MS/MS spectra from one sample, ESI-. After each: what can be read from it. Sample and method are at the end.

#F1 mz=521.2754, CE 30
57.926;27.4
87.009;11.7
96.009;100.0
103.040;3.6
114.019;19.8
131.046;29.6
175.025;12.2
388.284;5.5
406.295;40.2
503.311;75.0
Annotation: No confident formula. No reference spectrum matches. The spectrum may be mixed. Elutes at 259 s.

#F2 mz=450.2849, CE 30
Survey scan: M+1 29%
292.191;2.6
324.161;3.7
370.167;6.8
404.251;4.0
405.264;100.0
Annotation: Ion formula probably C25H40NO6-. Elutes at 262 s.
Assigned peaks: 405.264 C24H37O5- loss of CH3NO

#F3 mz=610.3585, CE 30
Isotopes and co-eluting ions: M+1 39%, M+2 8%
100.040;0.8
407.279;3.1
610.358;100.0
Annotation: C32H52NO10-; most likely C32H53NO10 as [M-H]-. No structure assigned. This scan alone may not settle the call. Elutes at 263 s.
Assigned peaks: 610.358 precursor | 407.279 C24H39O5- | 100.040 C4H6NO2-
Possible structures for C32H53NO10 [M-H]- (probability): CC(=O)NC1C(OC2CCC3(C)C(C2)CC(O)C2C3CC(O)C3(C)C(C(C)CCC(=O)O)CCC23)OC(CO)C(O)C1O: 30% | CC(=O)NC1C(OC2CCC3(C)C(C2)C(O)C(O)C2C4CCC(C(C)CCC(=O)O)C4(C)CCC23)OC(CO)C(O)C1O: 10% | other: 60%

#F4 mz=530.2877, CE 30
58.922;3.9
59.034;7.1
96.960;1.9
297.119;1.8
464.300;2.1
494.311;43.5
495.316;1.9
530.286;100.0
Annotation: Likely Ser-CA, CC(CCC(=O)NC(CO)C(=O)O)C1CCC2C3C(O)CC4CC(O)CCC4(C)C3CC(O)C12C or a close isomer (C27H45NO7, [M+Cl]-). Class: Steroids and steroid derivatives. Another ion of the same compound would help confirm this. Elutes at 264 s.
Assigned peaks: 530.286 precursor | 494.311 C27H44NO7- loss of HCl | 464.300 C26H42NO6- loss of CH3ClO

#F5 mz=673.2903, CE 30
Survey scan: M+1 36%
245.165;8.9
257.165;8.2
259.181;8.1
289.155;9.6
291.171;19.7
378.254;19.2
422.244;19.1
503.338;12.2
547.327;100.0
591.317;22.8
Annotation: Candidate ion formulas, none certain: C33H45N4O9S- (95% of fragment height). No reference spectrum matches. Elutes at 266 s.

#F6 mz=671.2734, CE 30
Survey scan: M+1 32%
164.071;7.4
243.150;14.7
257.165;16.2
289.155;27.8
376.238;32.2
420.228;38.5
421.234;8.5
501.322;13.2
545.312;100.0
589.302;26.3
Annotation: No confident formula. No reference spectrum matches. Elutes at 267 s.

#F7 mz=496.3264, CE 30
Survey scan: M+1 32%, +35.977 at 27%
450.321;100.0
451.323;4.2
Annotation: The ion is C27H46NO7-. This scan alone may not settle the call. Elutes at 268 s.
Assigned peaks: 450.321 C26H44NO5- loss of CH2O2

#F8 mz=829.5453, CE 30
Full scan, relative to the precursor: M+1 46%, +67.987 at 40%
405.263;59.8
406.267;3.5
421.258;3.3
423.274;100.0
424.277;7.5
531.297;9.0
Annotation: Ion formula probably C48H77O11-. Class: Steroids and steroid derivatives. Elutes at 270 s.
Assigned peaks: 423.274 C24H39O6- | 405.263 C24H37O5-

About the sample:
Source: Mus musculus
MS platform: Thermo Orbitrap Exploris 120
Material: ileal contents
Dose: 0 mg/kg
Extract: 80% methanol-water
Strain: C57BL/6J
Time: 8 weeks
Treatment: saline control (gavage)
Dataset: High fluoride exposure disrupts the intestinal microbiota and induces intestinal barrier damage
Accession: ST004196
